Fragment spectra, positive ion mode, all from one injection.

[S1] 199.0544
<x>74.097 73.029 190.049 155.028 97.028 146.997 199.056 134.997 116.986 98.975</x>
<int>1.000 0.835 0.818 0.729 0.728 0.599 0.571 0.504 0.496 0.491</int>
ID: By mass alone: 97.028 C5H5O2+, 73.029 C3H5O2+. tR 3.5 min.

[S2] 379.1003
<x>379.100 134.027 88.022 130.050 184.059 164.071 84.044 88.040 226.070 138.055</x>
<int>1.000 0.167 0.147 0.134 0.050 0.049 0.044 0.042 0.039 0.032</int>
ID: Ion formula C13H24KO10+; adduct and structure open. Another ion of the same compound would help confirm this. tR 3.3 min.

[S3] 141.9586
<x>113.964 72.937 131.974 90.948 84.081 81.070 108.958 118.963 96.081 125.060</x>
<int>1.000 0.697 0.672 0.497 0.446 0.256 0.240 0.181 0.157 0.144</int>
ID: Likely inorganic or metal-containing ion. (p = 0.80). tR 3.8 min.

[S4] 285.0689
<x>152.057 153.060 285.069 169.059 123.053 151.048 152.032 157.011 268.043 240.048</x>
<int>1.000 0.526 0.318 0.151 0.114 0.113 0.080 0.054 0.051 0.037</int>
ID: Ion formula probably C9H14N2NaO7+. tR 3.2 min.

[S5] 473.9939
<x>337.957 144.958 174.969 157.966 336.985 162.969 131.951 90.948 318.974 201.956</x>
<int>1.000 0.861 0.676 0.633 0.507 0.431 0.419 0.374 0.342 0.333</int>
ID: Likely inorganic or metal-containing ion. (p = 0.80). tR 3.2 min.

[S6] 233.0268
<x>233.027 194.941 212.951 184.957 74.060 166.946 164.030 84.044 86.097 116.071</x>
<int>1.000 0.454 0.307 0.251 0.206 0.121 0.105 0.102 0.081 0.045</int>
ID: Likely inorganic or metal-containing ion. (p = 0.80). tR 3.0 min.

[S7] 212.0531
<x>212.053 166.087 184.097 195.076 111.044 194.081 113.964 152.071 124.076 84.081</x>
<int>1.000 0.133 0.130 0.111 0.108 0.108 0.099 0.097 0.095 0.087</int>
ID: Ion formula probably C7H11NNaO5+. Another ion of the same compound would help confirm this. tR 3.5 min.

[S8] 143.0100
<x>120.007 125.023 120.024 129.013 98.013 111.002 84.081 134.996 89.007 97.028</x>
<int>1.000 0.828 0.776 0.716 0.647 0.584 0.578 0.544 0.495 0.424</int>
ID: Not annotated. tR 3.8 min.

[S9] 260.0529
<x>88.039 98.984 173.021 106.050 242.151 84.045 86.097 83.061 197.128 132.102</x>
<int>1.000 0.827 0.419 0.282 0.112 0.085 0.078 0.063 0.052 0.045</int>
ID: [M+H]+ of C6H14NO8P, probably glycero-3-phosphoserine, NC(COP(=O)(O)OCC(O)CO)C(=O)O. (p = 0.74). tR 3.3 min.
Possible structures for C6H14NO8P [M+H]+ (probability): glycero-3-phosphoserine, NC(COP(=O)(O)OCC(O)CO)C(=O)O: 74%; NC(COP(=O)(O)OC(CO)CO)C(=O)O: 5%; none of these: 21%
Peak assignments: m/z 84.045 C4H6NO+; m/z 86.097 C5H12N+; m/z 88.039 C3H6NO2+; m/z 98.984 H4O4P+; m/z 106.050 C3H8NO3+; m/z 173.021 C3H10O6P+

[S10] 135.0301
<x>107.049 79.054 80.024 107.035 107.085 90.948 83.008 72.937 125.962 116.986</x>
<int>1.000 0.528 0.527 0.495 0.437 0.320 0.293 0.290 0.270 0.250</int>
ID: Ion formula C5H3N4O+; adduct and structure open. A better scan would help confirm this. Some main peaks are unassigned, so the spectrum may be mixed. tR 3.3 min.

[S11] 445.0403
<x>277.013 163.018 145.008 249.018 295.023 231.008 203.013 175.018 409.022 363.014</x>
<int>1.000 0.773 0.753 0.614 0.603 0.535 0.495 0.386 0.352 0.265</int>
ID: Ranked ion formulas (unconfirmed): C12H19N2O12P2+ (score 0.83, explains 95%). If right, neutral C12H18N2O12P2, [M+H]+. If C12H19N2O12P2+: peaks explained: 363.014 C11H13N2O8P2+, 295.023 C8H13N2O6P2+, 277.013 C8H11N2O5P2+, 249.018 C7H11N2O4P2+, 231.008 C7H9N2O3P2+. tR 3.0 min.

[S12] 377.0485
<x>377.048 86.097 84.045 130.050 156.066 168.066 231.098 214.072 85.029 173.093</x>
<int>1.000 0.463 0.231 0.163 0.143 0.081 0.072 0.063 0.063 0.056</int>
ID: By mass alone: 168.066 C8H10NO3+, 156.066 C7H10NO3+, 130.050 C5H8NO3+, 86.097 C5H12N+, 85.029 C4H5O2+, 84.045 C4H6NO+. Possible markers: 86.097 (leucine or isoleucine immonium), 84.045 (glutamate or glutamine fragment). Ranked ion formulas (unconfirmed): C11H14N4O9P+ (score 0.23, explains 76%). tR 3.0 min.

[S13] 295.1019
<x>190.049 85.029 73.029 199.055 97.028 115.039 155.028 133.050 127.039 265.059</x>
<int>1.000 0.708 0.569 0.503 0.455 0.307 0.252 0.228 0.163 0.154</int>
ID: Neutral losses: C6H10O5 to 133.050, C6H12O6 to 115.039. By mass alone: 127.039 C6H7O3+, 115.039 C5H7O3+, 97.028 C5H5O2+, 85.029 C4H5O2+, 73.029 C3H5O2+. tR 3.5 min.

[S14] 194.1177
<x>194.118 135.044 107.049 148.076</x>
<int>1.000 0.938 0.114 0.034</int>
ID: Tentatively (4-carboxyphenyl)methyl-trimethylazanium, C[N+](C)(C)Cc1ccc(C(=O)O)cc1 or a related isomer (C11H16NO2, [M]+). (p = 0.52). tR 3.3 min.
Possible structures for C11H16NO2 [M]+ (probability): (4-carboxyphenyl)methyl-trimethylazanium, C[N+](C)(C)Cc1ccc(C(=O)O)cc1: 34%; (3-carboxyphenyl)methyl-trimethylazanium, C[N+](C)(C)Cc1cccc(C(=O)O)c1: 6%; none of these: 60%
Peak assignments: m/z 107.049 C7H7O+; m/z 135.044 C8H7O2+; m/z 194.118 C11H16NO2+ (precursor)

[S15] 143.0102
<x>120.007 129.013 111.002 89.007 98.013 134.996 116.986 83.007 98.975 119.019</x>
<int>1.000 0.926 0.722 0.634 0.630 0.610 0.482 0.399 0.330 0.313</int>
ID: No confident match or formula. tR 3.0 min.

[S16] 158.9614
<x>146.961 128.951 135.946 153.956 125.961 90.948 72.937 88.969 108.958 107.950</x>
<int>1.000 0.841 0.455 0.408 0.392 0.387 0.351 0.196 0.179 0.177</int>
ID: Likely inorganic or metal-containing ion. (p = 0.80). tR 3.0 min.

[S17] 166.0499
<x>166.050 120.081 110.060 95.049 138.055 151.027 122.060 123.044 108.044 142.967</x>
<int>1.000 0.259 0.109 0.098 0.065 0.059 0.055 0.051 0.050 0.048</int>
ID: Ion C8H8NO3+, likely [M+H]+ of C8H7NO3; structure open. (p = 0.87). tR 2.9 min.
Possible structures for C8H7NO3 [M+H]+ (probability): Coixol, COc1ccc2nc(O)oc2c1: 45%; 5-methoxy-3H-1,3-benzoxazol-2-one, COc1ccc2oc(=O)[nH]c2c1: 11%; none of these: 44%
Peak assignments: m/z 95.049 C6H7O+; m/z 108.044 C6H6NO+; m/z 110.060 C6H8NO+; m/z 122.060 C7H8NO+; m/z 123.044 C7H7O2+; m/z 138.055 C7H8NO2+; m/z 151.027 C7H5NO3+•; m/z 166.050 C8H8NO3+ (precursor)

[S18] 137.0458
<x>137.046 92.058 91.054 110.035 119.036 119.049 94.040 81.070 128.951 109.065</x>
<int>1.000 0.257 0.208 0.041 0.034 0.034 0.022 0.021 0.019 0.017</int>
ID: Ion C5H5N4O+, likely [M+H]+ of C5H4N4O; structure open. tR 2.9 min.

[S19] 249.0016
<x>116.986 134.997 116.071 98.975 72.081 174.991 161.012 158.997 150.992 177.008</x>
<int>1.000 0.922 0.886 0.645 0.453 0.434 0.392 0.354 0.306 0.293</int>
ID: Unassigned. tR 3.1 min.

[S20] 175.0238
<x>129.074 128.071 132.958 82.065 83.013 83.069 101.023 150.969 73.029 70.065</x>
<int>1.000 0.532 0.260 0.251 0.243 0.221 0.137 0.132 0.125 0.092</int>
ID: Ion formula probably C6H7O6+. Some main peaks are unassigned, so the spectrum may be mixed. tR 3.2 min.

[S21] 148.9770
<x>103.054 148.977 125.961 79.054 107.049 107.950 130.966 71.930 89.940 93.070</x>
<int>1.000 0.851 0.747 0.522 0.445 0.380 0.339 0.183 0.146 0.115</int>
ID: Reads as iron adduct ion (FeC2H7NO3+). (p = 0.97). tR 3.6 min.

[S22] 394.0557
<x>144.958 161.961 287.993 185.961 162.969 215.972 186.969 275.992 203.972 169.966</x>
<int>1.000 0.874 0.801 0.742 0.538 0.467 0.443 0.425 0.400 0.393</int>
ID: Likely inorganic or metal-containing ion. (p = 0.80). tR 3.6 min.

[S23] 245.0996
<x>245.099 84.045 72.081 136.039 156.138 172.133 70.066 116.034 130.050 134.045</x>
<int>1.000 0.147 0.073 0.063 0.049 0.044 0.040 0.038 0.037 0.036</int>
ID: By mass alone: 84.045 C4H6NO+, 72.081 C4H10N+, 70.066 C4H8N+. Possible markers: 84.045 (glutamate or glutamine fragment), 70.066 (proline immonium). tR 3.2 min.

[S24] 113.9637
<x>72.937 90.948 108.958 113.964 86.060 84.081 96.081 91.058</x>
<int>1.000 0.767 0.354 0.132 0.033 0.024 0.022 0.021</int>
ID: Reads as iron adduct ion (FeC2H4NO+). (p = 0.97). tR 3.7 min.

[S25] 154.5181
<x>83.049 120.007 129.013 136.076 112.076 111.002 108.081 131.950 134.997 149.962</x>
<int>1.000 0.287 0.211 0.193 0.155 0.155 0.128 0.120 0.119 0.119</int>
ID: Unknown. tR 3.2 min.

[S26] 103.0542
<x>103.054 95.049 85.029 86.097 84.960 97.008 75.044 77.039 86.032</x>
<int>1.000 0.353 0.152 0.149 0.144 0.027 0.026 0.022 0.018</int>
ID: By mass alone: 77.039 C6H5+. tR 3.7 min.

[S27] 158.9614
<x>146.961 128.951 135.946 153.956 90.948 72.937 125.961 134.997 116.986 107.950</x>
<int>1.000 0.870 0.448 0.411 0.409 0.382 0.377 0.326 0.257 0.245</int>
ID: Likely inorganic or metal-containing ion. (p = 0.80). tR 3.3 min.

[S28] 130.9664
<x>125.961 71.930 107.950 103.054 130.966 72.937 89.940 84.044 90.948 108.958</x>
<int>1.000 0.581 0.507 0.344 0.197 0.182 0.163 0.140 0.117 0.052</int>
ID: Likely inorganic or metal-containing ion. (p = 0.80). tR 3.6 min.

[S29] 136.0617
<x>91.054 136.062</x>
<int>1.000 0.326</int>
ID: Ion formula C5H6N5+; adduct and structure open. Some main peaks are unassigned, so the spectrum may be mixed. tR 2.9 min.

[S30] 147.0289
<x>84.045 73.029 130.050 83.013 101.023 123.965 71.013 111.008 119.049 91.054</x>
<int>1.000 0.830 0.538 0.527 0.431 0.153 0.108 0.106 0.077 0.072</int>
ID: Ion C5H7O5+, likely [M+H]+ of C5H6O5; structure open. (p = 0.73). tR 3.0 min.
Possible structures for C5H6O5 [M+H]+ (probability): Alpha-ketoglutaric acid, O=C(O)CCC(=O)C(=O)O: 11%; 3,4-dihydroxy-5-oxooxolane-2-carbaldehyde, O=CC1OC(=O)C(O)C1O: 7%; none of these: 82%
Peak assignments: m/z 71.013 C3H3O2+; m/z 73.029 C3H5O2+; m/z 83.013 C4H3O2+; m/z 101.023 C4H5O3+; m/z 111.008 C5H3O3+

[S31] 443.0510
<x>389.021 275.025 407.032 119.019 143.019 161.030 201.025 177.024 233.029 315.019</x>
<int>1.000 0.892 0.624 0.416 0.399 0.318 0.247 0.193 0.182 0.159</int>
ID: Neutral losses: 2 H2O to 407.032, 3 H2O to 389.021. tR 3.0 min.

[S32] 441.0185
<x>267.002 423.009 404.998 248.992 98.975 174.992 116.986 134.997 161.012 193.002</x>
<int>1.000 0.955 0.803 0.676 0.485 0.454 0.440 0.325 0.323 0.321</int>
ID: Neutral losses: H2O to 423.009, 2 H2O to 404.998. tR 3.1 min.

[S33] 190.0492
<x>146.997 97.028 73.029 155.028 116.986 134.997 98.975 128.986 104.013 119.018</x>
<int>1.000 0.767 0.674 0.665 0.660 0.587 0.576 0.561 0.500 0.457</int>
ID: By mass alone: 97.028 C5H5O2+, 73.029 C3H5O2+. tR 3.3 min.

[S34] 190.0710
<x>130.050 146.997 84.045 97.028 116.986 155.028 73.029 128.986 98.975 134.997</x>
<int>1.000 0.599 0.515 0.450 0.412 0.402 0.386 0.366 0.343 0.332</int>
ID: Tentatively N-acetyl-dl-glutamic acid, CC(=O)NC(CCC(=O)O)C(=O)O (C7H11NO5, [M+H]+). Some main peaks are unassigned, so the spectrum may be mixed. tR 3.5 min.

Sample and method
Organism or sample type: Solanum lycopersicum
Acquired on: Q Exactive
Run details: material: Seedling; extract: methanol-water (1:1); time: 1 days post planting; method: Scherzo column, positive ESI, Q Exactive
Data set: Tomato Endophyte Positive Mode
MassIVE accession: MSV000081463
